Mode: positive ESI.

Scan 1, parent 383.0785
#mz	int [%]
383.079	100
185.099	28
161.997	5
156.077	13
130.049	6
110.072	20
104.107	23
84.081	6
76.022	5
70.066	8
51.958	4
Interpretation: Ranked ion formulas (unconfirmed): C16H16N4NaO4S+, score 0.09. Fragments with one fitting formula: 110.072 C5H8N3+, 104.107 C5H14NO+, 84.081 C5H10N+, 70.066 C4H8N+. Often a marker: 110.072 (histidine immonium), 104.107 (choline), 84.081 (lysine or pipecolate immonium); isomers are possible. Eluted at 17 s.

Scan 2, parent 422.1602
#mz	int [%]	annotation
290.343	7
276.090	12	C11H18NO5S+
258.080	40	C11H16NO4S+
243.852	8
200.074	10	C9H14NO2S+
190.090	41	C8H16NO2S+
162.022	60	C5H8NO3S+
146.008	8	C4H4NO5+
144.011	14	C5H6NO2S+
129.102	10	C6H13N2O+
116.017	15	C4H6NOS+
97.065	100	C6H9O+
84.081	11	C5H10N+
84.045	14	C4H6NO+
70.065	13	C4H8N+
69.070	7	C5H9+
50.020	5
Interpretation: Likely formula C16H27N3O8S ([M+H]+, ion C16H28N3O8S+). Likely class: Carboxylic acids and derivatives. Eluted at 129 s.
Candidates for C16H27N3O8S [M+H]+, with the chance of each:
CCCC(CC(=O)O)SCC(NC(=O)CCC(N)C(=O)O)C(=O)NCC(=O)O (in silico): 11%
CCC(O)C(CC=O)SCC(NC(=O)CCC(N)C(=O)O)C(=O)NCC(=O)O (in silico): 3%
something else: 86%

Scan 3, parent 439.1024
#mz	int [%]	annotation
439.101	100	precursor
421.091	12	C17H18N4O7P+ (H2O lost)
396.097	29	C16H19N3O7P+ (HNCO lost)
359.134	13	C17H19N4O5+ (HPO3 lost)
357.986	7
341.124	15	C17H17N4O4+ (H3PO4 lost)
256.873	7
243.088	27	C12H11N4O2+
185.167	7
184.086	7	C11H10N3+
136.062	13
103.887	6
102.132	6
98.984	9	H4O4P+
86.097	23	C5H12N+
84.081	10	C5H10N+
81.034	15	C5H5O+
72.081	8	C4H10N+
70.065	13	C4H8N+
Interpretation: Likely formula C17H19N4O8P ([M+H]+, ion C17H20N4O8P+). Likely class: Pteridines and derivatives. Eluted at 136 s.
Candidates, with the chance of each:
Cc1cc2nc3c(O)nc(=O)nc-3n(CC(O)C(O)C3COP(=O)(O)O3)c2cc1C as [M+H]+: 17%
flavin mononucleotide, Cc1cc2nc3c(O)nc(=O)nc-3n(CC(O)C(O)C(O)COP(=O)(O)O)c2cc1C as [M+H-H2O]+: 4%
something else: 79%

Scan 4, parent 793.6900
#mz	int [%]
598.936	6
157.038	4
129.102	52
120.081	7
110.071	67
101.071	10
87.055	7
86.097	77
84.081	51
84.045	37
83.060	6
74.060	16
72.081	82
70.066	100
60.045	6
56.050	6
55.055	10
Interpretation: Fragments with one fitting formula: 129.102 C6H13N2O+, 120.081 C8H10N+, 110.071 C5H8N3+, 101.071 C4H9N2O+, 87.055 C3H7N2O+, 86.097 C5H12N+, 84.081 C5H10N+, 84.045 C4H6NO+, 83.060 C4H7N2+, 74.060 C3H8NO+, 72.081 C4H10N+, 70.066 C4H8N+, 60.045 C2H6NO+, 56.050 C3H6N+, 55.055 C4H7+. Often a marker: 110.071 (histidine immonium), 86.097 (leucine or isoleucine immonium), 84.081 (lysine or pipecolate immonium); isomers are possible. Eluted at 214 s.

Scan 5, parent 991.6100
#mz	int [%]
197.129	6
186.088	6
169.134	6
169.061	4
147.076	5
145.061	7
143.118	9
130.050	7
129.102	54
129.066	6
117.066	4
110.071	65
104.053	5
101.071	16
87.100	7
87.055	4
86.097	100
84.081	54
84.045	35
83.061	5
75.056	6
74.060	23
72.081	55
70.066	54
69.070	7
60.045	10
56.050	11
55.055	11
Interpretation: Fragments with one fitting formula: 169.134 C9H17N2O+, 147.076 C5H11N2O3+, 145.061 C5H9N2O3+, 143.118 C7H15N2O+, 130.050 C5H8NO3+, 129.102 C6H13N2O+, 129.066 C5H9N2O2+, 110.071 C5H8N3+, 101.071 C4H9N2O+, 86.097 C5H12N+, 84.081 C5H10N+, 84.045 C4H6NO+, 83.061 C4H7N2+, 75.056 C2H7N2O+, 74.060 C3H8NO+, 72.081 C4H10N+, 70.066 C4H8N+, 69.070 C5H9+, 60.045 C2H6NO+, 56.050 C3H6N+, 55.055 C4H7+. Often a marker: 110.071 (histidine immonium), 86.097 (leucine or isoleucine immonium), 84.081 (lysine or pipecolate immonium); isomers are possible. Eluted at 218 s.

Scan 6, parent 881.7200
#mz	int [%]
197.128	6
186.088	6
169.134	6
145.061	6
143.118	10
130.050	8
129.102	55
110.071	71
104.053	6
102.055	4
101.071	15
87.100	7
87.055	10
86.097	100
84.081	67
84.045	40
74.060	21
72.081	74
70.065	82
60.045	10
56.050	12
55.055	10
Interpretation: Fragments with one fitting formula: 169.134 C9H17N2O+, 145.061 C5H9N2O3+, 143.118 C7H15N2O+, 130.050 C5H8NO3+, 129.102 C6H13N2O+, 110.071 C5H8N3+, 101.071 C4H9N2O+, 87.055 C3H7N2O+, 86.097 C5H12N+, 84.081 C5H10N+, 84.045 C4H6NO+, 74.060 C3H8NO+, 72.081 C4H10N+, 70.065 C4H8N+, 60.045 C2H6NO+, 56.050 C3H6N+, 55.055 C4H7+. Often a marker: 110.071 (histidine immonium), 86.097 (leucine or isoleucine immonium), 84.081 (lysine or pipecolate immonium); isomers are possible. Eluted at 218 s.

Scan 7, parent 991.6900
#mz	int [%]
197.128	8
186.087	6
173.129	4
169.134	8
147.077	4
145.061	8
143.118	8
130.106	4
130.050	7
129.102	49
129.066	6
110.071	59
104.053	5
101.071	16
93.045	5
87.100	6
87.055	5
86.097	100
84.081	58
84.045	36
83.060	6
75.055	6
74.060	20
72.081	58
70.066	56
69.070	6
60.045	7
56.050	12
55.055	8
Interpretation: Fragments with one fitting formula: 169.134 C9H17N2O+, 145.061 C5H9N2O3+, 143.118 C7H15N2O+, 130.050 C5H8NO3+, 129.102 C6H13N2O+, 129.066 C5H9N2O2+, 110.071 C5H8N3+, 101.071 C4H9N2O+, 87.055 C3H7N2O+, 86.097 C5H12N+, 84.081 C5H10N+, 84.045 C4H6NO+, 83.060 C4H7N2+, 75.055 C2H7N2O+, 74.060 C3H8NO+, 72.081 C4H10N+, 70.066 C4H8N+, 69.070 C5H9+, 60.045 C2H6NO+, 56.050 C3H6N+, 55.055 C4H7+. Often a marker: 110.071 (histidine immonium), 86.097 (leucine or isoleucine immonium), 84.081 (lysine or pipecolate immonium); isomers are possible. Eluted at 220 s.

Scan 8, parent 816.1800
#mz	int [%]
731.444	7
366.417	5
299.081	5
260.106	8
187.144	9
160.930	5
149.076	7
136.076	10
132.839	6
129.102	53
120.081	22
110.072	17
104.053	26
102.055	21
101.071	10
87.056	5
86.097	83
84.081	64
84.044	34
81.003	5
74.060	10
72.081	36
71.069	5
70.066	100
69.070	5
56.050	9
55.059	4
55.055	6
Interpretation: Fragments with one fitting formula: 136.076 C8H10NO+, 129.102 C6H13N2O+, 120.081 C8H10N+, 102.055 C4H8NO2+, 101.071 C4H9N2O+, 87.056 C3H7N2O+, 86.097 C5H12N+, 84.081 C5H10N+, 84.044 C4H6NO+, 74.060 C3H8NO+, 72.081 C4H10N+, 70.066 C4H8N+, 56.050 C3H6N+, 55.055 C4H7+. Often a marker: 120.081 (phenylalanine immonium), 86.097 (leucine or isoleucine immonium), 84.081 (lysine or pipecolate immonium); isomers are possible. Eluted at 229 s.

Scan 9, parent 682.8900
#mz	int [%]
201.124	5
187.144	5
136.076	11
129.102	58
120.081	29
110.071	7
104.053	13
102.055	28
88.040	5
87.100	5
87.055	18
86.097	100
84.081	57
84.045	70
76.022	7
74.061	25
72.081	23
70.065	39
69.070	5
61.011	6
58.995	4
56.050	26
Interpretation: Fragments with one fitting formula: 136.076 C8H10NO+, 129.102 C6H13N2O+, 120.081 C8H10N+, 110.071 C5H8N3+, 102.055 C4H8NO2+, 87.055 C3H7N2O+, 86.097 C5H12N+, 84.081 C5H10N+, 84.045 C4H6NO+, 74.061 C3H8NO+, 72.081 C4H10N+, 70.065 C4H8N+, 56.050 C3H6N+. Often a marker: 120.081 (phenylalanine immonium), 86.097 (leucine or isoleucine immonium), 84.081 (lysine or pipecolate immonium); isomers are possible. Eluted at 239 s.

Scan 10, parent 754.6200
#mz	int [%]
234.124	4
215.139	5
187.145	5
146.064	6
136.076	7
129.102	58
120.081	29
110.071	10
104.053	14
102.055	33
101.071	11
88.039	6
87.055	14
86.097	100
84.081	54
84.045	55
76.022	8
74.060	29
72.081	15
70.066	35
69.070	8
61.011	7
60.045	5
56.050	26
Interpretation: Fragments with one fitting formula: 136.076 C8H10NO+, 129.102 C6H13N2O+, 120.081 C8H10N+, 110.071 C5H8N3+, 102.055 C4H8NO2+, 101.071 C4H9N2O+, 88.039 C3H6NO2+, 87.055 C3H7N2O+, 86.097 C5H12N+, 84.081 C5H10N+, 84.045 C4H6NO+, 74.060 C3H8NO+, 72.081 C4H10N+, 70.066 C4H8N+, 69.070 C5H9+, 56.050 C3H6N+. Often a marker: 120.081 (phenylalanine immonium), 86.097 (leucine or isoleucine immonium), 84.081 (lysine or pipecolate immonium); isomers are possible. Eluted at 239 s.

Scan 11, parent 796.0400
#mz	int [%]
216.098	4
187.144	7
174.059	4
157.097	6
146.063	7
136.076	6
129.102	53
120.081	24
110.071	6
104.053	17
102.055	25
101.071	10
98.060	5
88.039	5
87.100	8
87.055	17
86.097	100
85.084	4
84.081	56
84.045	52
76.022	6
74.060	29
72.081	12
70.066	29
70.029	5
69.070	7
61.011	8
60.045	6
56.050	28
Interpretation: Fragments with one fitting formula: 157.097 C7H13N2O2+, 136.076 C8H10NO+, 129.102 C6H13N2O+, 120.081 C8H10N+, 110.071 C5H8N3+, 102.055 C4H8NO2+, 101.071 C4H9N2O+, 87.055 C3H7N2O+, 86.097 C5H12N+, 84.081 C5H10N+, 84.045 C4H6NO+, 74.060 C3H8NO+, 72.081 C4H10N+, 70.066 C4H8N+, 69.070 C5H9+, 60.045 C2H6NO+, 56.050 C3H6N+. Often a marker: 120.081 (phenylalanine immonium), 86.097 (leucine or isoleucine immonium), 84.081 (lysine or pipecolate immonium); isomers are possible. Eluted at 242 s.

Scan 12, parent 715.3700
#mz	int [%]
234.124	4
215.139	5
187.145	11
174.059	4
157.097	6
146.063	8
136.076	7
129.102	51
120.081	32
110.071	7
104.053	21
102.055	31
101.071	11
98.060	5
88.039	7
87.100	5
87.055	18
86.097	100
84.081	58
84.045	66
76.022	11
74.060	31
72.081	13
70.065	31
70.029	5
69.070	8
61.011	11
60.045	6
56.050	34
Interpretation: Ranked ion formulas (unconfirmed): C41H55N4O3S2+, score 0.13. Fragments with one fitting formula: 157.097 C7H13N2O2+, 136.076 C8H10NO+, 129.102 C6H13N2O+, 120.081 C8H10N+, 110.071 C5H8N3+, 102.055 C4H8NO2+, 101.071 C4H9N2O+, 88.039 C3H6NO2+, 87.055 C3H7N2O+, 86.097 C5H12N+, 84.081 C5H10N+, 84.045 C4H6NO+, 74.060 C3H8NO+, 72.081 C4H10N+, 70.065 C4H8N+, 70.029 C3H4NO+, 69.070 C5H9+, 60.045 C2H6NO+, 56.050 C3H6N+. Often a marker: 120.081 (phenylalanine immonium), 86.097 (leucine or isoleucine immonium), 84.081 (lysine or pipecolate immonium); isomers are possible. Eluted at 250 s.

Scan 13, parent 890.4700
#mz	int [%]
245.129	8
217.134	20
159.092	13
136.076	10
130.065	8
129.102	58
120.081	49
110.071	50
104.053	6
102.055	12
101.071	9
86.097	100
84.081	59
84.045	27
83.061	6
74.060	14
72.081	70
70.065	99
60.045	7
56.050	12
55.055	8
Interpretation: Fragments with one fitting formula: 159.092 C10H11N2+, 136.076 C8H10NO+, 130.065 C9H8N+, 129.102 C6H13N2O+, 120.081 C8H10N+, 110.071 C5H8N3+, 102.055 C4H8NO2+, 101.071 C4H9N2O+, 86.097 C5H12N+, 84.081 C5H10N+, 84.045 C4H6NO+, 83.061 C4H7N2+, 74.060 C3H8NO+, 72.081 C4H10N+, 70.065 C4H8N+, 60.045 C2H6NO+, 56.050 C3H6N+, 55.055 C4H7+. Often a marker: 120.081 (phenylalanine immonium), 110.071 (histidine immonium), 86.097 (leucine or isoleucine immonium); isomers are possible. Eluted at 265 s.

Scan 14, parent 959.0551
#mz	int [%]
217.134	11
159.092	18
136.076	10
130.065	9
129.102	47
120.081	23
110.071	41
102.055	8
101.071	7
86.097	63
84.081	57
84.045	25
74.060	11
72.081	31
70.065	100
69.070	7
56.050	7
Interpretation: Fragments with one fitting formula: 159.092 C10H11N2+, 136.076 C8H10NO+, 130.065 C9H8N+, 129.102 C6H13N2O+, 120.081 C8H10N+, 110.071 C5H8N3+, 102.055 C4H8NO2+, 101.071 C4H9N2O+, 86.097 C5H12N+, 84.081 C5H10N+, 84.045 C4H6NO+, 74.060 C3H8NO+, 72.081 C4H10N+, 70.065 C4H8N+, 69.070 C5H9+, 56.050 C3H6N+. Often a marker: 159.092 (tryptophan immonium), 120.081 (phenylalanine immonium), 110.071 (histidine immonium); isomers are possible. Eluted at 267 s.

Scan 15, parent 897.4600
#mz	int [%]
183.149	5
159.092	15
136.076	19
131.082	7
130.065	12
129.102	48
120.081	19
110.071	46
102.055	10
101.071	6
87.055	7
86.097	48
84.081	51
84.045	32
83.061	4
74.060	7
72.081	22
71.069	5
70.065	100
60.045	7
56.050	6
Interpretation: Fragments with one fitting formula: 159.092 C10H11N2+, 136.076 C8H10NO+, 131.082 C5H11N2O2+, 130.065 C9H8N+, 129.102 C6H13N2O+, 120.081 C8H10N+, 110.071 C5H8N3+, 102.055 C4H8NO2+, 101.071 C4H9N2O+, 87.055 C3H7N2O+, 86.097 C5H12N+, 84.081 C5H10N+, 84.045 C4H6NO+, 74.060 C3H8NO+, 72.081 C4H10N+, 70.065 C4H8N+, 60.045 C2H6NO+, 56.050 C3H6N+. Often a marker: 159.092 (tryptophan immonium), 136.076 (tyrosine immonium), 120.081 (phenylalanine immonium); isomers are possible. Eluted at 268 s.

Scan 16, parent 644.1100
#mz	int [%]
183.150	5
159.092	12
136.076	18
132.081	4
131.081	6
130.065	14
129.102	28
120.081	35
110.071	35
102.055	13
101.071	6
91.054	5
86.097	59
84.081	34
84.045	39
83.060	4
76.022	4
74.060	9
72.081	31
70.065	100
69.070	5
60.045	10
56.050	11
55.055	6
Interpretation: Fragments with one fitting formula: 159.092 C10H11N2+, 136.076 C8H10NO+, 131.081 C5H11N2O2+, 130.065 C9H8N+, 129.102 C6H13N2O+, 120.081 C8H10N+, 110.071 C5H8N3+, 102.055 C4H8NO2+, 101.071 C4H9N2O+, 91.054 C7H7+, 86.097 C5H12N+, 84.081 C5H10N+, 84.045 C4H6NO+, 74.060 C3H8NO+, 72.081 C4H10N+, 70.065 C4H8N+, 60.045 C2H6NO+, 56.050 C3H6N+, 55.055 C4H7+. Often a marker: 136.076 (tyrosine immonium), 120.081 (phenylalanine immonium), 110.071 (histidine immonium); isomers are possible. Eluted at 269 s.

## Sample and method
Organism or sample type: Mus musculus
Instrument: Q Exactive
Study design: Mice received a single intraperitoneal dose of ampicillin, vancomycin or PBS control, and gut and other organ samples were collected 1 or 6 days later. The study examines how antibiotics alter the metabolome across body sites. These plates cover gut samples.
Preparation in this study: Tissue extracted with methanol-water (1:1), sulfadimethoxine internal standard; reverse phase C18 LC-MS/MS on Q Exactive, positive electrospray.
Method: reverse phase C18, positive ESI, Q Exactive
Extract: methanol-water (1:1)
Material: liver
Study: ABX 3D Mouse Plates 1-16
Accession: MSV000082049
